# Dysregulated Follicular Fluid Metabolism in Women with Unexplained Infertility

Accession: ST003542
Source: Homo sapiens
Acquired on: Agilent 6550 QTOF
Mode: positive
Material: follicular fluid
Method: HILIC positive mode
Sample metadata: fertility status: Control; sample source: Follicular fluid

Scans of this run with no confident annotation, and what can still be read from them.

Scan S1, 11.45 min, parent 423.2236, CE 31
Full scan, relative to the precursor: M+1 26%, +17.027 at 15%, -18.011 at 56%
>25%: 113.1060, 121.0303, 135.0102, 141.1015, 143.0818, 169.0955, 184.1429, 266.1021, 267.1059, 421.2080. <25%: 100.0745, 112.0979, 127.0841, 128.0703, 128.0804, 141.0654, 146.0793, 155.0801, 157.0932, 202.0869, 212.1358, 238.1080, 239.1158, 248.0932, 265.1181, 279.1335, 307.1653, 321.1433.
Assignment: By mass alone: 169.0955 C8H13N2O2+, 155.0801 C7H11N2O2+, 146.0793 C6H12NO3+, 141.1015 C7H13N2O+, 128.0804 C5H10N3O+, 113.1060 C6H13N2+, 100.0745 C5H10NO+.

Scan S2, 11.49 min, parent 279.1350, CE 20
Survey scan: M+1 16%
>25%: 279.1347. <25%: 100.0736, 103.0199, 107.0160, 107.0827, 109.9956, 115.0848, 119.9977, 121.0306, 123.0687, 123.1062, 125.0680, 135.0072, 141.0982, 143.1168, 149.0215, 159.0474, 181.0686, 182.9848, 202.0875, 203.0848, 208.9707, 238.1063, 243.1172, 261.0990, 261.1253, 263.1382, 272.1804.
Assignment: Ranked ion formulas (unconfirmed): C11H23N2O4S+, score 0.63. Top candidate: [M+H]+ of C11H22N2O4S. If C11H23N2O4S+: peaks explained: 261.1253 C11H21N2O3S+, 202.0875 C9H16NO2S+, 149.0215 C8H5O3+, 143.1168 C7H15N2O+, 121.0306 C4H9O2S+, 115.0848 C5H11N2O+, 107.0160 C3H7O2S+, 103.0199 C4H7OS+. Precursor loses H2O to 261.1253.

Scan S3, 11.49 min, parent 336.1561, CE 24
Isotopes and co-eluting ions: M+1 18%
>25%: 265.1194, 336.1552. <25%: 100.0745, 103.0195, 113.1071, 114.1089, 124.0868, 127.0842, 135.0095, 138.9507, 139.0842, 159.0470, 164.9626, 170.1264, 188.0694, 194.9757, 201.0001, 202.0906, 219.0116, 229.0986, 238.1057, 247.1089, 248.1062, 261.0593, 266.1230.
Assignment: Ranked ion formulas (unconfirmed): C21H22NO3+, score 0.79; C13H26N3O5S+, score 0.08. If C21H22NO3+: main product ions: 265.1194 C18H17O2+, 229.0986 C18H13+, 100.0745 C5H10NO+.

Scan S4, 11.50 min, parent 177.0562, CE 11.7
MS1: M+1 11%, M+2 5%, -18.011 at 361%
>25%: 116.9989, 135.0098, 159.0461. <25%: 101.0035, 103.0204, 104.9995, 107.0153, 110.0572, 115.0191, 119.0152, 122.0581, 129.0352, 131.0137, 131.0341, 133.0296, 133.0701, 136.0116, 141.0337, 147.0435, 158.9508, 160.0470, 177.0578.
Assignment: Likely aluminium adduct ion: AlC5H12NO4+. Confidence 0.73.

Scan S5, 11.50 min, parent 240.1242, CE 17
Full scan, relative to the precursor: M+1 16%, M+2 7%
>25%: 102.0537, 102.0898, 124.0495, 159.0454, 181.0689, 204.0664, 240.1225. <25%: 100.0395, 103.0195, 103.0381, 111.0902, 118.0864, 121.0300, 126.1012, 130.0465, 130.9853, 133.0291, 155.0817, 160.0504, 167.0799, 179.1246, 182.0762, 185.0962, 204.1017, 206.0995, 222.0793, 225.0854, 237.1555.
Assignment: By mass alone: 126.1012 C6H12N3+, 111.0902 C6H11N2+.

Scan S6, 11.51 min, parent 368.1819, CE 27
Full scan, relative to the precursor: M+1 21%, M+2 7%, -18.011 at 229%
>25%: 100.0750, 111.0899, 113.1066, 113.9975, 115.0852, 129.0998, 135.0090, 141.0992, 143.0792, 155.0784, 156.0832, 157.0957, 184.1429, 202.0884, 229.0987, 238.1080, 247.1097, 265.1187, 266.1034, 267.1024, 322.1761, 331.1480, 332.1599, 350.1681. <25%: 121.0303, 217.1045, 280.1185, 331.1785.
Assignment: Precursor loses 2 H2O to 332.1599, CH2O2 to 322.1761. By mass alone: 157.0957 C7H13N2O2+, 115.0852 C5H11N2O+, 113.1066 C6H13N2+, 100.0750 C5H10NO+.

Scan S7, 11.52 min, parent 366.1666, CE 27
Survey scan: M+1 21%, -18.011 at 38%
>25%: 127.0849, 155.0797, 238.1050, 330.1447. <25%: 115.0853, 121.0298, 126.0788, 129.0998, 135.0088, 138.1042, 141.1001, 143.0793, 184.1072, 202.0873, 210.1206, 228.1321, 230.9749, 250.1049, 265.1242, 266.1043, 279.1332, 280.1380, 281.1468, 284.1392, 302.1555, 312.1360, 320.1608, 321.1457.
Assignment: Ranked ion formulas (unconfirmed): C14H28N3O6S+, score 0.33. Precursor loses 2 H2O to 330.1447, CH2O2 to 320.1608, 3 H2O to 312.1360. By mass alone: 115.0853 C5H11N2O+.

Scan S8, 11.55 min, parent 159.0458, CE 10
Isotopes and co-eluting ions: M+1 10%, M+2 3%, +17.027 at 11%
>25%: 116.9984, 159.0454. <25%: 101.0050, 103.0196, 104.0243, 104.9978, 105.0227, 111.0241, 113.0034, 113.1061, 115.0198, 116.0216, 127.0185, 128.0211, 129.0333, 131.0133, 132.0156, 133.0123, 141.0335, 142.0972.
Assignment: Precursor loses CH4O to 127.0185, C3H6 to 116.9984, C2H6O to 113.0034.

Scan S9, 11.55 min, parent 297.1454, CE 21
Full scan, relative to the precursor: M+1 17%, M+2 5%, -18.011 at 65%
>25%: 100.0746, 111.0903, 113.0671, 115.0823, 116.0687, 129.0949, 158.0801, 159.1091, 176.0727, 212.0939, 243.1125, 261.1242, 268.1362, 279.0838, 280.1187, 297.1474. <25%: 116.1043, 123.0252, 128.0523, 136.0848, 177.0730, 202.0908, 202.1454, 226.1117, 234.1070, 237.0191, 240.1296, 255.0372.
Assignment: Ranked ion formulas (unconfirmed): C11H25N2O5S+, score 0.69. Top candidate: [M+H]+ of C11H24N2O5S. If C11H25N2O5S+: fragments: 280.1187 C11H22NO5S+, 261.1242 C11H21N2O3S+, 212.0939 C7H18NO4S+, 176.0727 C7H14NO2S+, 158.0801 C7H12NO3+, 128.0523 C6H10NS+, 123.0252 C7H7S+, 116.0687 C5H10NO2+, 111.0903 C6H11N2+, 100.0746 C5H10NO+. Precursor loses NH3 to 280.1187, 2 H2O to 261.1242.

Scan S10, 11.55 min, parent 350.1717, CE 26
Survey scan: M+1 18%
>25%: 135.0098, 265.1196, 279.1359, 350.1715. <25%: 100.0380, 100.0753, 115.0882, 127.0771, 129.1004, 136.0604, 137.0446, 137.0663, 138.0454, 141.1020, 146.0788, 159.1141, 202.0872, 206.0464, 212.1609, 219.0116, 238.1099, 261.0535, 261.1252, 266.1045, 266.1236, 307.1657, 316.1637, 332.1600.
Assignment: Precursor loses H2O to 332.1600, HNCO to 307.1657. By mass alone: 137.0446 C5H5N4O+, 136.0604 C5H6N5+, 100.0753 C5H10NO+, 100.0380 C4H6NO2+.

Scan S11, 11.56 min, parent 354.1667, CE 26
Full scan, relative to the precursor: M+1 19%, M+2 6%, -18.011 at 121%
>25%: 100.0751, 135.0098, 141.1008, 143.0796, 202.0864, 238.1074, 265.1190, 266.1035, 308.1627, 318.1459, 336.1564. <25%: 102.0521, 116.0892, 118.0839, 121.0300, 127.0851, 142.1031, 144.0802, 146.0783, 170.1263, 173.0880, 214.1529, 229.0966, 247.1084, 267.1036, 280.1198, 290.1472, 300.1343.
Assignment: Ranked ion formulas (unconfirmed): C13H28N3O6S+, score 0.09. Precursor loses H2O to 336.1564, 2 H2O to 318.1459, 3 H2O to 300.1343. By mass alone: 143.0796 C6H11N2O2+, 141.1008 C7H13N2O+, 127.0851 C6H11N2O+, 100.0751 C5H10NO+.

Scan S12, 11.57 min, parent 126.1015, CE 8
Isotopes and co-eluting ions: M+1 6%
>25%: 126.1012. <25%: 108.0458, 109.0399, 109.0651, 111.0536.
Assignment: Best ion formula, uncertain: C6H12N3+.

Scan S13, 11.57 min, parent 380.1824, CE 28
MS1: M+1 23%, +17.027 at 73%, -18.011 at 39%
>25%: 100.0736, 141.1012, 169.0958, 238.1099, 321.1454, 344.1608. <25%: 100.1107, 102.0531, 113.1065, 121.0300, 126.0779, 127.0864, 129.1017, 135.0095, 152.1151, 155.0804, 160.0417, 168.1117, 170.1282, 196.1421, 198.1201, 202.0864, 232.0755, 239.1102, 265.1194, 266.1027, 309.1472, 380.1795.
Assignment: Precursor loses 2 H2O to 344.1608. By mass alone: 169.0958 C8H13N2O2+, 168.1117 C8H14N3O+, 155.0804 C7H11N2O2+, 141.1012 C7H13N2O+, 113.1065 C6H13N2+, 100.1107 C6H14N+.

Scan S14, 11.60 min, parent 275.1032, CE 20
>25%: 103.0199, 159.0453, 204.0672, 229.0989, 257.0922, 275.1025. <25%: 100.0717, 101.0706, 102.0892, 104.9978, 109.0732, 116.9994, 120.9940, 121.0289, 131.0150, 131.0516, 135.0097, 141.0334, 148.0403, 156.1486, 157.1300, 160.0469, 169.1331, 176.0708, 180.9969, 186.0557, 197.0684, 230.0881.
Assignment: Precursor loses H2O to 257.0922, CH2O2 to 229.0989. By mass alone: 101.0706 C4H9N2O+.

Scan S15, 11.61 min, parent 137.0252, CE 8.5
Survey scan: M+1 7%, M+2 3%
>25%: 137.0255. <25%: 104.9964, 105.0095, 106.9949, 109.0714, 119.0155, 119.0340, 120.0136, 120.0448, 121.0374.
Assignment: Best ion formula, uncertain: C4H9O3S+. A better scan would help confirm this.

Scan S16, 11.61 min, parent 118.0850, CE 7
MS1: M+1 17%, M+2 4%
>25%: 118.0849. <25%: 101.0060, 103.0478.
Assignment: The ion is C5H12NO2+. A better scan would help confirm this.

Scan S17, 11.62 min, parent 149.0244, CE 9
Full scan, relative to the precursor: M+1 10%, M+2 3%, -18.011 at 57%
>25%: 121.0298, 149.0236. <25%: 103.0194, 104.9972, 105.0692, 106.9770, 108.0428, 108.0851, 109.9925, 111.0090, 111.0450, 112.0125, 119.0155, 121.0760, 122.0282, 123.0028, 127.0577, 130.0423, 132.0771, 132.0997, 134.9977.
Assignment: Precursor loses CO to 121.0298, C3H6 to 106.9770, CH2O2 to 103.0194.

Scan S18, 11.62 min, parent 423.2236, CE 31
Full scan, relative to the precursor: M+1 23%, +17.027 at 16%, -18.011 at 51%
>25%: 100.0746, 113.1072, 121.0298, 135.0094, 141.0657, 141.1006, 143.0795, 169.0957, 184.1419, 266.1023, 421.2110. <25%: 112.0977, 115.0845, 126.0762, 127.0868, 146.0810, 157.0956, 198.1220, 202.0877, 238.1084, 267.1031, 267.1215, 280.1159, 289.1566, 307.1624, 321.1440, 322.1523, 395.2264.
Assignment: By mass alone: 169.0957 C8H13N2O2+, 157.0956 C7H13N2O2+, 141.1006 C7H13N2O+, 100.0746 C5H10NO+.

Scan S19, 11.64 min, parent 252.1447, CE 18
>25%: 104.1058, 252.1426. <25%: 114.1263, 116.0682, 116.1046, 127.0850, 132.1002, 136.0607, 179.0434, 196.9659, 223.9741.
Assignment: By mass alone: 114.1263 C7H16N+, 104.1058 C5H14NO+.
